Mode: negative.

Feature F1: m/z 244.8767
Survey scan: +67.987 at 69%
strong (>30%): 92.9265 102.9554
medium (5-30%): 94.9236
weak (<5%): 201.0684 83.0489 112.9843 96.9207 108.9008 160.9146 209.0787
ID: Reads as inorganic or metal-containing ion. Retention time: 0.9 min. Energy setting: 21.5.

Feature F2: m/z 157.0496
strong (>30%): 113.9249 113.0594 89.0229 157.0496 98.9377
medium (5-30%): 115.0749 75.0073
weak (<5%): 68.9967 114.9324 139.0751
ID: Reads as inorganic or metal-containing ion. A better scan would help confirm this. The spectrum may be mixed. Retention time: 1.0 min. Energy setting: 21.5.

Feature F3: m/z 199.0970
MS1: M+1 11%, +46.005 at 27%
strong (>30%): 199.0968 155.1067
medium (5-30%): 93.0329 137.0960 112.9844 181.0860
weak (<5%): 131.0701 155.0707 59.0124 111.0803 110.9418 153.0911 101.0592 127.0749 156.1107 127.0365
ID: Tentative composition C10H15O4-. A better scan would help confirm this. Retention time: 1.0 min. Energy setting: 21.5.

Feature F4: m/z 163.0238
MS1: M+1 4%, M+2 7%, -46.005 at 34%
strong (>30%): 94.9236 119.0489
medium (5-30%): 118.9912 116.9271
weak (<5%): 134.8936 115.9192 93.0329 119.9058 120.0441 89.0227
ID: Reads as inorganic or metal-containing ion. A better scan would help confirm this. Retention time: 0.9 min. Energy setting: 21.5.

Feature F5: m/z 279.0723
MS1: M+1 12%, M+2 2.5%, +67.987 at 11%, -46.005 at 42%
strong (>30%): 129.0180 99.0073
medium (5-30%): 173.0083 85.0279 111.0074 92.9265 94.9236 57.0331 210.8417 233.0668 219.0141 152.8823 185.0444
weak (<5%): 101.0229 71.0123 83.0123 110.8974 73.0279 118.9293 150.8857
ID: Ion formula C10H15O9-; adduct and structure open. Retention time: 0.9 min. Energy setting: 21.5.

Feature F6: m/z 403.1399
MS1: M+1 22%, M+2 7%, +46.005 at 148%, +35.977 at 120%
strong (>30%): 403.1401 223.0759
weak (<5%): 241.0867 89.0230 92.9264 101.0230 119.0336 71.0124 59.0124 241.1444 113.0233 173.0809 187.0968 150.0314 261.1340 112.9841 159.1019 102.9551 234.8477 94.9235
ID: Likely formula C21H24O8 ([M-H]-, ion C21H23O8-). Retention time: 0.9 min. Energy setting: 21.5.
Assigned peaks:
  403.1401 C21H23O8- precursor
  241.0867 C15H13O3-
  223.0759 C15H11O2-

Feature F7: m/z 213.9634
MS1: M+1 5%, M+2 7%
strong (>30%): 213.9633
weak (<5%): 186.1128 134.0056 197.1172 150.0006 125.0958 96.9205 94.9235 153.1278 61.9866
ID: Ion formula C7H4NO3S2-; adduct and structure open. A better scan would help confirm this. Retention time: 0.9 min. Energy setting: 21.5.

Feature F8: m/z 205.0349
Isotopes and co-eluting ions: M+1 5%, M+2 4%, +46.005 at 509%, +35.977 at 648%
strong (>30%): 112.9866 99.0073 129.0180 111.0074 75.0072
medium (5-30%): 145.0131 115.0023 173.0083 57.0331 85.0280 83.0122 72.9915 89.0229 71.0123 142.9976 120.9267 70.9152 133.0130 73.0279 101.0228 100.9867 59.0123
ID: Tentative composition C7H9O7-. This ion alone may not settle the call. Retention time: 0.9 min. Energy setting: 21.5.

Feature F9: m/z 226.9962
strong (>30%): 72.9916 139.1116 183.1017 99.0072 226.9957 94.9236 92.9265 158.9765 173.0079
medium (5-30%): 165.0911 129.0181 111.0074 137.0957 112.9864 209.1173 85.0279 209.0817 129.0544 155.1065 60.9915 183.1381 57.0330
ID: Tentative composition C6H8ClO7-. This ion alone may not settle the call. The spectrum may be mixed. Retention time: 0.9 min. Energy setting: 21.5.

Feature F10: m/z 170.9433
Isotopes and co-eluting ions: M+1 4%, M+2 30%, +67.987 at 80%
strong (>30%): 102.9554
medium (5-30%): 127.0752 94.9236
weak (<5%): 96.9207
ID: Reads as inorganic or metal-containing ion. Retention time: 0.9 min. Energy setting: 21.5.

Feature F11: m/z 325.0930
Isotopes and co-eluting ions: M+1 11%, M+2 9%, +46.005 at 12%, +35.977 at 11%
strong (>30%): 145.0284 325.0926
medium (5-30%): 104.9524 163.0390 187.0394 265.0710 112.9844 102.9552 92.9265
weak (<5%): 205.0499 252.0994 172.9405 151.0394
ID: Ion formula C15H17O8-; adduct and structure open. Retention time: 1.0 min. Energy setting: 21.5.

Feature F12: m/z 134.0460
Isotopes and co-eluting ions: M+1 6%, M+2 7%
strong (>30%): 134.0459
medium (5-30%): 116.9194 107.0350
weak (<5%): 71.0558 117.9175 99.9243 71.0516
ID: Tentative composition C4H8NO4-. A better scan would help confirm this. Retention time: 1.0 min. Energy setting: 21.5.

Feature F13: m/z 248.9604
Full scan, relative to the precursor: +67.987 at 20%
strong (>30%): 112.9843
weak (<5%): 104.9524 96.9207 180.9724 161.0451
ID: Reads as inorganic or metal-containing ion. Retention time: 0.9 min. Energy setting: 21.5.

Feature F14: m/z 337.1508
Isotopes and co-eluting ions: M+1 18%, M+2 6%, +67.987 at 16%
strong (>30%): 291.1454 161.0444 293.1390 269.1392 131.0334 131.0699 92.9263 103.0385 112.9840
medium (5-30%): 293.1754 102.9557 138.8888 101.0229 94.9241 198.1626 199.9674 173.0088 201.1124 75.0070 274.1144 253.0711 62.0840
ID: Tentative composition C14H25O9-. A better scan would help confirm this. Retention time: 1.0 min. Energy setting: 21.5.

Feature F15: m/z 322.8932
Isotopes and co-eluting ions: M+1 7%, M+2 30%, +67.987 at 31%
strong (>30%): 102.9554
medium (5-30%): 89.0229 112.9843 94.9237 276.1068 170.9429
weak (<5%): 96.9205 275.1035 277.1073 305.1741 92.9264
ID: Reads as inorganic or metal-containing ion. Retention time: 0.9 min. Energy setting: 21.5.

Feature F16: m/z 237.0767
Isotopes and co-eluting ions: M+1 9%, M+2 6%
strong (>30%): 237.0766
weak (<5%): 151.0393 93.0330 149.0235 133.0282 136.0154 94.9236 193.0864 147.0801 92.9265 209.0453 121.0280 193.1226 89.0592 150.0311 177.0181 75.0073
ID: Mass differences fit C2H4 to 209.0453, CO2 to 193.0864. No formula scored well. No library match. Retention time: 1.0 min. Energy setting: 21.5.

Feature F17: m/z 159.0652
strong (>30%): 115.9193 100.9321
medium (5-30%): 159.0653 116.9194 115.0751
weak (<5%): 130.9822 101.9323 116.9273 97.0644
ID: Reads as inorganic or metal-containing ion. The spectrum may be mixed. Retention time: 1.0 min. Energy setting: 21.5.

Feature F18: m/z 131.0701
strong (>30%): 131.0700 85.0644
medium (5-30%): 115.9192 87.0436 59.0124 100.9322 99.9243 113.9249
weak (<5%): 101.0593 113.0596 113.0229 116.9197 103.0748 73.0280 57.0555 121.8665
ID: Mass differences fit CH2O2 to 85.0644. No formula scored well. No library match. The spectrum may be mixed. Retention time: 1.0 min. Energy setting: 21.5.

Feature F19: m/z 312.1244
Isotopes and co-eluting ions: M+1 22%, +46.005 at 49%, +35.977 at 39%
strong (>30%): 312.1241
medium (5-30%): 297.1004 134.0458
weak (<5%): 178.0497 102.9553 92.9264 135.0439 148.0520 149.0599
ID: [M-H]- of C18H19NO4; probably feruloyltyramine, COc1cc(C=CC(=O)NCCc2ccc(O)cc2)ccc1O or a near isomer. Retention time: 1.0 min. Energy setting: 21.5.
Structure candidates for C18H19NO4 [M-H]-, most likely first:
  feruloyltyramine, COc1cc(C=CC(=O)NCCc2ccc(O)cc2)ccc1O: 0.49
  COc1ccc(C=CC(=O)NCCc2ccc(O)cc2)cc1O: 0.05
  N-Caffeoyl O-methyltyramine, COc1ccc(CCNC(=O)C=Cc2ccc(O)c(O)c2)cc1: 0.04
  none of these: 0.42
Assigned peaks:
  312.1241 C18H18NO4- precursor
  297.1004 C17H15NO4-•
  149.0599 C9H9O2-
  134.0458 C4H8NO4-

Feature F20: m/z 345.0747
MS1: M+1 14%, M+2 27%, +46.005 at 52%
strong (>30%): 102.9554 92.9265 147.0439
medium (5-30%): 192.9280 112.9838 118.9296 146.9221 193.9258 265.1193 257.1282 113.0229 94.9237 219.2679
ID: Reads as inorganic or metal-containing ion. Retention time: 0.9 min. Energy setting: 21.5.

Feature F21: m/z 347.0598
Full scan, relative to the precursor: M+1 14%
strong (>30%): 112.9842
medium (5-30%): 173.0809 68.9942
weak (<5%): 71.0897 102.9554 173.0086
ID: Tentative composition C11H14F3O9-. This ion alone may not settle the call. Retention time: 1.0 min. Energy setting: 21.5.

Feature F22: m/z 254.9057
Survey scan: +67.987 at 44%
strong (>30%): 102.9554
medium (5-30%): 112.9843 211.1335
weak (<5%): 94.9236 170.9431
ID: Reads as inorganic or metal-containing ion. Retention time: 0.9 min. Energy setting: 21.5.

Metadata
Organism or sample type: Solanum lycopersicum
MS platform: Thermo Q Exactive Plus Orbitrap
This injection: strain: Moneymaker; material: roots; treatment: hypoxia (48 h waterlogging); method: C30 reversed phase, negative mode; extract: isopropanol/chloroform/methanol lipid extraction; chromatography: Reversed phase; Thermo Accucore C30 (150 x 2.1mm,2.6um)
Title: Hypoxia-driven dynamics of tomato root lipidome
